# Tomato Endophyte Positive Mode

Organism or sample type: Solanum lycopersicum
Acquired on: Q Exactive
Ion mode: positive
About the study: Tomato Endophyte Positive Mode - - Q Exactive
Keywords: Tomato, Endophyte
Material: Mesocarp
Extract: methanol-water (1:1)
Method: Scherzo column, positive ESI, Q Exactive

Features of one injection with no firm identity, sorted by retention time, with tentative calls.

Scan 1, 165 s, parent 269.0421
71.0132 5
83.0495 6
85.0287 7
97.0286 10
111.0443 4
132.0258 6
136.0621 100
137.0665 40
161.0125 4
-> By mass alone: 97.0286 C5H5O2+, 85.0287 C4H5O2+, 83.0495 C5H7O+. No confident formula. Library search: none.

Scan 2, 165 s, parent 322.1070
70.0656 6 C4H8N+
71.0132 9 C3H3O2+
76.0219 100 C2H6NS+
83.0495 7 C5H7O+
84.0447 42 C4H6NO+
90.0374 10 C3H8NS+
90.0552 46 C3H8NO2+
116.0167 35 C4H6NOS+
130.0501 26 C5H8NO3+
142.0324 12 C6H8NOS+
144.0116 37 C5H6NO2S+
171.0654 14 C8H11O4+
176.0379 72 C6H10NO3S+
187.0541 5 C7H11N2O2S+
193.0645 56 C6H13N2O3S+
215.0490 6 C8H11N2O3S+
233.0594 28 C8H13N2O4S+ (loss of C3H7NO2)
322.1059 6 precursor
-> Tentatively COC(=O)CNC(=O)C(CS)NC(=O)CCC(N)C(=O)O or a related isomer (C11H19N3O6S, [M+H]+).
Chance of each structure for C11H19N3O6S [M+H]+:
  COC(=O)CNC(=O)C(CS)NC(=O)CCC(N)C(=O)O, p=62%
  something else, p=38%

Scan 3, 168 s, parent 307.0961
84.0447 23 C4H6NO+
114.0375 25 C5H8NS+
114.0551 16 C5H8NO2+
130.0500 6 C5H8NO3+
140.0708 10 C7H10NO2+
142.0502 17 C6H8NO3+
160.0430 53 C6H10NO2S+
168.0659 19 C8H10NO3+
170.0815 17 C8H12NO3+
186.0764 100 C8H12NO4+
218.0488 40 C8H12NO4S+ (loss of C3H7NO2)
243.0802 50 C10H15N2O3S+ (loss of CH2O2 + H2O)
244.0642 22 C10H14NO4S+ (loss of CH5NO2)
289.0854 33 C11H17N2O5S+ (loss of H2O)
307.0958 28 precursor
-> Best ion formula, uncertain: C11H19N2O6S+.

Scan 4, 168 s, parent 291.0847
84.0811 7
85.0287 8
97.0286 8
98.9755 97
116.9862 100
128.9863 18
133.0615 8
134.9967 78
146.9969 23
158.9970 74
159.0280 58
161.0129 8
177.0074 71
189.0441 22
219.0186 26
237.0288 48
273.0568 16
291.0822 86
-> By mass alone: 85.0287 C4H5O2+, 84.0811 C5H10N+. No confident formula. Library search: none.

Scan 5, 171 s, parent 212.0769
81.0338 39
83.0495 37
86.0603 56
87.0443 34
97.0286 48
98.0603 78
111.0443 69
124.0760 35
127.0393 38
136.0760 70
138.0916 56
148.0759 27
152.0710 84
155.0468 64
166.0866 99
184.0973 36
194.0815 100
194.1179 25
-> Best ion formula, uncertain: C6H14NO7+. Another ion of the same compound would help confirm this. Some main peaks are unassigned, so the spectrum may be mixed.

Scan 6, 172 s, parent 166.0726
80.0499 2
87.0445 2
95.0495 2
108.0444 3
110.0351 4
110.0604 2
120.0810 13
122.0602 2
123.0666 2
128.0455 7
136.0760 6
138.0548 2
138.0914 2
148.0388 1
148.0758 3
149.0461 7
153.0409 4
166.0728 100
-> Likely formula C6H7N5O ([M+H]+, ion C6H8N5O+).

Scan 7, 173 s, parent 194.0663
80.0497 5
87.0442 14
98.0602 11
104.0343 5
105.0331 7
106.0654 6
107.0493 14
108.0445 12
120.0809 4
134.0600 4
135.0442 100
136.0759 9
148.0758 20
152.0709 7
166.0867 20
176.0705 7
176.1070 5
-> Best ion formula, uncertain: C6H12NO6+. Another ion of the same compound would help confirm this.

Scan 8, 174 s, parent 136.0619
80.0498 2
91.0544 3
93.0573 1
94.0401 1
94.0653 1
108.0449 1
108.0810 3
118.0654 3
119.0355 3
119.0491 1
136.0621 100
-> Ion formula C5H6N5+; adduct and structure open.

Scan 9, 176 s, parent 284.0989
97.0286 15 C5H5O2+
115.0392 5 C5H7O3+
152.0570 100 C5H6N5O+
153.0409 4 C5H5N4O2+
170.9968 6
189.0073 11
-> Likely formula C10H13N5O5 ([M+H]+, ion C10H14N5O5+).

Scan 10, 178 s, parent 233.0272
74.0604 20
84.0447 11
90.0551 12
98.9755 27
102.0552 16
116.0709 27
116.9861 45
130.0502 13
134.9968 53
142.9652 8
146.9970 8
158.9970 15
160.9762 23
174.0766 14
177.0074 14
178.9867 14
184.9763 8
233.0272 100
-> Best ion formula, uncertain: C6H10NaO8+. A better scan would help confirm this. Some main peaks are unassigned, so the spectrum may be mixed.

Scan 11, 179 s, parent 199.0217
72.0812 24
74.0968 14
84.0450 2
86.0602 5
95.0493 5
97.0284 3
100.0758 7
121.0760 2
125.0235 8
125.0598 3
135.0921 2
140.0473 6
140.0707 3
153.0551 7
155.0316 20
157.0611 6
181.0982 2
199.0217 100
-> Ion formula C6H8NaO6+; adduct and structure open.

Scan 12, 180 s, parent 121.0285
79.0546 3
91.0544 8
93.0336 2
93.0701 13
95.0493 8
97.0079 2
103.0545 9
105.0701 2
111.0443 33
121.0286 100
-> Ion formula C7H5O2+; adduct and structure open.

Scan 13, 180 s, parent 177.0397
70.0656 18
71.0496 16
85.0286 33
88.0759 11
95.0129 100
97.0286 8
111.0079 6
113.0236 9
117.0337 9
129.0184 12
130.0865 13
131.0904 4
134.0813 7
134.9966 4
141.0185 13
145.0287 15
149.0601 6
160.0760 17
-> Precursor loses 2 H2O to 141.0185. By mass alone: 113.0236 C5H5O3+, 111.0079 C5H3O3+, 85.0286 C4H5O2+, 71.0496 C4H7O+. No confident formula. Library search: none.

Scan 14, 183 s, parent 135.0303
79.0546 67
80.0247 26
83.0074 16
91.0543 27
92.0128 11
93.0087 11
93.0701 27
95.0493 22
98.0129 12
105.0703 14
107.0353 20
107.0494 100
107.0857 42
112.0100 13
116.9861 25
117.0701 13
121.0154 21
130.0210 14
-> Ion formula C5H3N4O+; adduct and structure open. Another ion of the same compound would help confirm this. Some main peaks are unassigned, so the spectrum may be mixed.

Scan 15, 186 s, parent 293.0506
110.0601 5 C6H8NO+
120.9664 57
127.0869 39 C6H11N2O+
152.0322 50 C5H7NNaO3+
155.0820 6 C7H11N2O2+
156.0659 11 C7H10NO3+
164.0087 64 C2H8NNaO4P+
167.0801 5 C6H12N2NaO2+
173.0926 40
177.0644 11
195.0745 100 C7H12N2NaO3+ (loss of H3PO4)
275.0402 10 C7H13N2NaO6P+ (loss of H2O)
276.0257 6 C7H12NNaO7P+ (loss of NH3)
293.0514 60 precursor
-> Likely formula C7H15N2O7P ([M+Na]+, ion C7H15N2NaO7P+). Class: Carboxylic acids and derivatives. Another ion of the same compound would help confirm this.
